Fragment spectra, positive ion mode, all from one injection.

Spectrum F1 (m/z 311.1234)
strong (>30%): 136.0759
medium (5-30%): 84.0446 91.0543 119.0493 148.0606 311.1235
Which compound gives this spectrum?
Assigned ions: 148.0606 C5H10NO4+, 136.0759 C8H10NO+, 119.0493 C8H7O+, 91.0543 C7H7+. Likely tyrosylglutamic acid, NC(Cc1ccc(O)cc1)C(=O)NC(CCC(=O)O)C(=O)O or a close isomer (C14H18N2O6, [M+H]+). Class: Carboxylic acids and derivatives. tR 2.0 min.
Possible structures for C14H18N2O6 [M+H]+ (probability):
- tyrosylglutamic acid, NC(Cc1ccc(O)cc1)C(=O)NC(CCC(=O)O)C(=O)O: 77%
- something else: 23%

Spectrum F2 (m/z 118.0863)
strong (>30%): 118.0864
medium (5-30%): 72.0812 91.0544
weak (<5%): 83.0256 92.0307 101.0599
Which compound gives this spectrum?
Mass differences fit CH2O2 to 72.0812. Main product ions: 101.0599 C5H9O2+, 72.0812 C4H10N+. The ion is C5H12NO2+. tR 2.0 min.

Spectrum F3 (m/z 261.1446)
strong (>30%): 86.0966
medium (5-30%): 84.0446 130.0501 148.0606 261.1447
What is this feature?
Tentatively Leu-Glu, CC(C)CC(N)C(=O)NC(CCC(=O)O)C(=O)O or a related isomer (C11H20N2O5, [M+H]+). Class: Carboxylic acids and derivatives. tR 2.1 min.
Possible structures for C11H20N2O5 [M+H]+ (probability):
- Leu-Glu, CC(C)CC(N)C(=O)NC(CCC(=O)O)C(=O)O: 58%
- something else: 42%

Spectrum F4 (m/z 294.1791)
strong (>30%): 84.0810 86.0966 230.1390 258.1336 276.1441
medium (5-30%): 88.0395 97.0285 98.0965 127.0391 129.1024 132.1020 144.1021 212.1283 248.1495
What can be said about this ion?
Low-mass fragments fit 132.1020 C6H14NO2+, 86.0966 C5H12N+, 84.0810 C5H10N+. Possible markers: 86.0966 (leucine or isoleucine immonium), 84.0810 (lysine or pipecolate immonium). Tentative formulas, best first: C13H25N3NaO3+ (100% of fragment height). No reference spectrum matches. tR 2.1 min.

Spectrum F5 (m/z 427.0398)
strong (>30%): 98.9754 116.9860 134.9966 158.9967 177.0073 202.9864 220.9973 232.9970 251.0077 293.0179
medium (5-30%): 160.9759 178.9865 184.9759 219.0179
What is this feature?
Mass differences fit C6H8O6 to 251.0077. Tentative formulas, best first: C11H15N4O12S+ (100% of fragment height). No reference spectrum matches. tR 2.2 min.

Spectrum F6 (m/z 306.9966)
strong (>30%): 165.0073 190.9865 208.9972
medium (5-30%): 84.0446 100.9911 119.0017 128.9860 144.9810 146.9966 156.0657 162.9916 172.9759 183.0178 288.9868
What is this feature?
Likely calcium adduct ion: CaC8H11O10+. tR 2.2 min.

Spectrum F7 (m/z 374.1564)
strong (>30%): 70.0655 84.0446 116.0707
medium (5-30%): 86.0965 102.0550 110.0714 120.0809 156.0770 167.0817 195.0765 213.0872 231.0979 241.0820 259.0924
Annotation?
Likely formula C15H23N3O8 ([M+H]+, ion C15H24N3O8+). tR 2.2 min.
Possible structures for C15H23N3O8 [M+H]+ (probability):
- Glu-Glu-Pro, NC(CCC(=O)O)C(=O)NC(CCC(=O)O)C(=O)N1CCCC1C(=O)O: 32%
- something else: 68%

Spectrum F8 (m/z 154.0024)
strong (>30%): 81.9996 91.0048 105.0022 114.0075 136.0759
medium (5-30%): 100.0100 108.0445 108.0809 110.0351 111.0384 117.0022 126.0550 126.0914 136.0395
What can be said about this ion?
Formula: undetermined. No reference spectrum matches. tR 2.2 min.

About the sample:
Source: Solanum lycopersicum
Mass spectrometer: Q Exactive
Study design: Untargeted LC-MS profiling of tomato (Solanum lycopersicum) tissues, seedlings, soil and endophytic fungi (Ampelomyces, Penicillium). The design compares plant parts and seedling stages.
Sample metadata: extract: methanol-water (1:1); method: Scherzo column, positive ESI, Q Exactive; material: Mesocarp
Project: Tomato Endophyte Positive Mode
